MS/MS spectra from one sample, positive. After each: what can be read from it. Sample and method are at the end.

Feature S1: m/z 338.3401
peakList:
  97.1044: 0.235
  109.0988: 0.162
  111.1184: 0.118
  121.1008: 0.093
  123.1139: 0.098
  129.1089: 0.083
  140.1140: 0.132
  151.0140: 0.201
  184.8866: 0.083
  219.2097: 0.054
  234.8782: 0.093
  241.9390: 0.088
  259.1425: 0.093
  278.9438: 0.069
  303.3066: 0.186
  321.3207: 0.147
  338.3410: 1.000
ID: Ion formula probably C22H44NO+. RT = 683 s

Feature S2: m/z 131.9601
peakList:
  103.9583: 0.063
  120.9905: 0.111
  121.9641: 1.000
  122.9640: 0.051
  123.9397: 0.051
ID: Likely inorganic or metal-containing ion. This scan alone may not settle the call. RT = 875 s

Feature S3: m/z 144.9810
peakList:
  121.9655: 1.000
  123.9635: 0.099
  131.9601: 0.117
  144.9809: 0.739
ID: Likely inorganic or metal-containing ion. RT = 796 s

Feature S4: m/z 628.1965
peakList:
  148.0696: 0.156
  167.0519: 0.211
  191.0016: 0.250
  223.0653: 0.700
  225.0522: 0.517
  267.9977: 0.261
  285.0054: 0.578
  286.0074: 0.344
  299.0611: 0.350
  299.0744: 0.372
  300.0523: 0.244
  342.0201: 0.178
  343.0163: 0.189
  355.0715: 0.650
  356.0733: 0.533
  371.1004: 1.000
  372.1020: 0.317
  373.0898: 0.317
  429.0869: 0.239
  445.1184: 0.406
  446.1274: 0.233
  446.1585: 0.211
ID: Likely siloxane background ion. This scan alone may not settle the call. RT = 675 s

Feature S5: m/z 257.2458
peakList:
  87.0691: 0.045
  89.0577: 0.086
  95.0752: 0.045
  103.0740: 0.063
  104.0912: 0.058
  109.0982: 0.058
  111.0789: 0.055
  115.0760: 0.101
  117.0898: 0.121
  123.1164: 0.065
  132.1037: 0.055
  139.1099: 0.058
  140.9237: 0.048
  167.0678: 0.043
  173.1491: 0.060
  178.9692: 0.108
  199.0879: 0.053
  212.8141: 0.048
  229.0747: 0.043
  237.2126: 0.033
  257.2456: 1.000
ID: The ion is C16H33O2+. This scan alone may not settle the call. RT = 606 s

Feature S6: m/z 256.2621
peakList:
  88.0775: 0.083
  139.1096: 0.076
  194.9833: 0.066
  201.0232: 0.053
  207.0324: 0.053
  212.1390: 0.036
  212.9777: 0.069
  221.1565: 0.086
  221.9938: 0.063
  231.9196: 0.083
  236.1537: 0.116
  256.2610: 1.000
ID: Ion formula probably C16H34NO+. This scan alone may not settle the call. RT = 546 s

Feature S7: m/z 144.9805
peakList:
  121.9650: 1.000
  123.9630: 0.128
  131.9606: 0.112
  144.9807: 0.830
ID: Likely inorganic or metal-containing ion. This scan alone may not settle the call. RT = 878 s

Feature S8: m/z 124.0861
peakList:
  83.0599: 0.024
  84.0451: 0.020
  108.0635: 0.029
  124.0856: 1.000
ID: The ion is C6H10N3+. This scan alone may not settle the call. RT = 822 s

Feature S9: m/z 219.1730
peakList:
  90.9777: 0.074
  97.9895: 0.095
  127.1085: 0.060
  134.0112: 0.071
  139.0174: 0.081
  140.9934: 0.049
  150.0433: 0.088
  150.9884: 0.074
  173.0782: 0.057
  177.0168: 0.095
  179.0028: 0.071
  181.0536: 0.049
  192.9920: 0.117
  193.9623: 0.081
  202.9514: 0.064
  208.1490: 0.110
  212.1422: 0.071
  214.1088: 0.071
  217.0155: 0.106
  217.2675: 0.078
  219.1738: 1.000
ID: Ion formula probably C15H23O+. This scan alone may not settle the call. RT = 453 s

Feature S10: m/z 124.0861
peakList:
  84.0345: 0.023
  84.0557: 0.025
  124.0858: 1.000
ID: Ion C6H10N3+, likely [M+H]+ of C6H9N3; structure open. This scan alone may not settle the call. RT = 852 s.
Chance of each structure for C6H9N3 [M+H]+: 2-amino-4,6-dimethylpyrimidine, Cc1cc(C)nc(N)n1: 38% | 2,5-dimethylpyrimidin-4-amine, Cc1ncc(C)c(N)n1: 3% | 2,4,6-trimethyl-1,3,5-triazine, Cc1nc(C)nc(C)n1: 3% | something else: 56%
Peaks: 124.0858 precursor | 84.0557 C3H6N3+ (C3H4 lost)

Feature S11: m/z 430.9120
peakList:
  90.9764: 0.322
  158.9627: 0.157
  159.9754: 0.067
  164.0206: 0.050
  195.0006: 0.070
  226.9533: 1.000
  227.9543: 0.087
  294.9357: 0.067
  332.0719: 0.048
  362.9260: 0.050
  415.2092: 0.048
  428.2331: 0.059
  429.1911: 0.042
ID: Likely inorganic or metal-containing ion. RT = 877 s

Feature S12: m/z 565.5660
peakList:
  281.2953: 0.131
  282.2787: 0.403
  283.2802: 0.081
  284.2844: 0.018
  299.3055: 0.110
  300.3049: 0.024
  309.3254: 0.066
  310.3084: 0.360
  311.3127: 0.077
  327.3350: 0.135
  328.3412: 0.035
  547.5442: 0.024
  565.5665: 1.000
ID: Likely N-[2-(hexadecanoylamino)ethyl]octadecanamide, CCCCCCCCCCCCCCCCCC(=O)NCCNC(=O)CCCCCCCCCCCCCCC or a close isomer (C36H72N2O2, [M+H]+). Class: Fatty Acyls. RT = 789 s.
Chance of each structure for C36H72N2O2 [M+H]+: N-[2-(hexadecanoylamino)ethyl]octadecanamide, CCCCCCCCCCCCCCCCCC(=O)NCCNC(=O)CCCCCCCCCCCCCCC: 73% | something else: 27%
Peaks: 565.5665 precursor | 327.3350 C20H43N2O+ | 310.3084 C20H40NO+ | 309.3254 C20H41N2+ | 299.3055 C18H39N2O+ | 282.2787 C18H36NO+ | 281.2953 C18H37N2+

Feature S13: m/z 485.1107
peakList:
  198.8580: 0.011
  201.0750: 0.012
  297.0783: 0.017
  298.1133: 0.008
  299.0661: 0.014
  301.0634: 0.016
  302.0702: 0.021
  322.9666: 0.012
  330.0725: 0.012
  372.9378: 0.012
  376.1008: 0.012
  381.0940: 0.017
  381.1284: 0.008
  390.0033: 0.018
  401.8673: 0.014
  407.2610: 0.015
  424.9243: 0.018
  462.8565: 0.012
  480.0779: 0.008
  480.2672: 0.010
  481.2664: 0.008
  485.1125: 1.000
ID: Ion formula probably C23H21F3N2NaO3S+. Another ion of the same compound would help confirm this. RT = 551 s.
Peaks: 485.1125 precursor | 376.1008 C22H18NO3S+

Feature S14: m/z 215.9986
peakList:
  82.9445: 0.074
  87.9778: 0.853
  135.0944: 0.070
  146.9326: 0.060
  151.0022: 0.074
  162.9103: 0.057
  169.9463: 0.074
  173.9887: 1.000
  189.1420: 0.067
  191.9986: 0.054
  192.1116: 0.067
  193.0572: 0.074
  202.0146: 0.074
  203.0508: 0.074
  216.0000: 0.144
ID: Likely inorganic or metal-containing ion. This scan alone may not settle the call. RT = 857 s

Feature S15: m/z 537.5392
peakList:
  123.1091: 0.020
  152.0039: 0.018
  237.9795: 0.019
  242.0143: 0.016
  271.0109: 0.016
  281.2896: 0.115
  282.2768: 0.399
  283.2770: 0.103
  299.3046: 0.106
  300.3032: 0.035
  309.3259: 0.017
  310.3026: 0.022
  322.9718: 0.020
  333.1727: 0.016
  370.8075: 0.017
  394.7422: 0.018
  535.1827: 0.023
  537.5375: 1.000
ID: [M+H]+ of C34H68N2O2; a weak lead is N-[2-(hexadecanoylamino)ethyl]hexadecanamide, CCCCCCCCCCCCCCCC(=O)NCCNC(=O)CCCCCCCCCCCCCCC or something close to it. Class: Fatty Acyls. This scan alone may not settle the call. RT = 857 s.
Chance of each structure for C34H68N2O2 [M+H]+: N-[2-(hexadecanoylamino)ethyl]hexadecanamide, CCCCCCCCCCCCCCCC(=O)NCCNC(=O)CCCCCCCCCCCCCCC: 59% | something else: 41%
Peaks: 537.5375 precursor | 309.3259 C20H41N2+ | 299.3046 C18H39N2O+ | 282.2768 C18H36NO+

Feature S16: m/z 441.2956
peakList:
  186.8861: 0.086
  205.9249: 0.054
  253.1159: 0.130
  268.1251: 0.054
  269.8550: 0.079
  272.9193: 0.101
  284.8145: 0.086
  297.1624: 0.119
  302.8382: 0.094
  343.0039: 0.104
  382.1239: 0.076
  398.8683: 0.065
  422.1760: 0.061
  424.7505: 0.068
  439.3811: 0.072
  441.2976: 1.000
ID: The ion is C26H42NaO4+. Another ion of the same compound would help confirm this. RT = 727 s

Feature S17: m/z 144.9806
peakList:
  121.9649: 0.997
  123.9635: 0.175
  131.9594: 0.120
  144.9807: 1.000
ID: Likely inorganic or metal-containing ion. RT = 826 s

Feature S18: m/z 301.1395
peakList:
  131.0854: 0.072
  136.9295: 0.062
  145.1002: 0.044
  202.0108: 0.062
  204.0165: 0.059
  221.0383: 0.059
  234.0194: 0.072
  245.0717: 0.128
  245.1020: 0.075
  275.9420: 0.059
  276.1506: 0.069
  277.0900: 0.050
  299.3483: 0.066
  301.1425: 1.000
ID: Ion formula probably C16H22NaO4+. This scan alone may not settle the call. RT = 467 s

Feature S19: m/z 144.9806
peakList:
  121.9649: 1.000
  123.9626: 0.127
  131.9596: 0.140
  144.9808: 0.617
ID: Likely inorganic or metal-containing ion. RT = 728 s

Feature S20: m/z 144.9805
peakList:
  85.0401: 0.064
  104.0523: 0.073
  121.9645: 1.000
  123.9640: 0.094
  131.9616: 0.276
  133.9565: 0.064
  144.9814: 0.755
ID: Ion formula probably C2H7ClO3P+. This scan alone may not settle the call. Much of the strong signal is not assigned to this ion. RT = 659 s

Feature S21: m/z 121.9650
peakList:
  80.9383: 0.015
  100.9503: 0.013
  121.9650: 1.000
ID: Likely inorganic or metal-containing ion. This scan alone may not settle the call. RT = 877 s

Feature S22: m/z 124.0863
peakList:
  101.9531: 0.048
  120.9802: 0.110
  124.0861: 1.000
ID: The ion is C6H10N3+. This scan alone may not settle the call. RT = 632 s

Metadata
Instrument: maXis 4G
This injection: run type: blank
Data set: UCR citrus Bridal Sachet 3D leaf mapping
Keywords: citrus, orange, HLB, greening, leaf
